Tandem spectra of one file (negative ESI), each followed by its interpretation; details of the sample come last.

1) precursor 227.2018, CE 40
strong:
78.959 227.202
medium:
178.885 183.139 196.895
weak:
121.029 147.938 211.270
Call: Tentative composition C14H27O2-. Eluted at 12.3 min.

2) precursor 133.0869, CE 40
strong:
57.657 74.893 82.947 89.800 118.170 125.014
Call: Tentative composition C6H13O3-. Much of the strong signal is not assigned to this ion. Eluted at 12.3 min.

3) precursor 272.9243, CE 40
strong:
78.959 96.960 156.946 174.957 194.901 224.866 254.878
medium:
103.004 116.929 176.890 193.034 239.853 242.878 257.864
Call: Likely inorganic or metal-containing ion. Estimated probability 0.80. The spectrum may be mixed. Eluted at 12.3 min.

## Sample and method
Instrument: Thermo Q Exactive HF-X Orbitrap
Preparation in this study: Serum extracted with 10 volumes ice-cold 80% methanol with 13C6-hippuric acid internal standard; HILIC (SeQuant ZIC-pHILIC) LC-MS on Q Exactive HF-X, full MS with polarity switching; pooled QC with data-dependent MS/MS.
Method: negative ion data-dependent MS/MS
Run type: pooled QC
Run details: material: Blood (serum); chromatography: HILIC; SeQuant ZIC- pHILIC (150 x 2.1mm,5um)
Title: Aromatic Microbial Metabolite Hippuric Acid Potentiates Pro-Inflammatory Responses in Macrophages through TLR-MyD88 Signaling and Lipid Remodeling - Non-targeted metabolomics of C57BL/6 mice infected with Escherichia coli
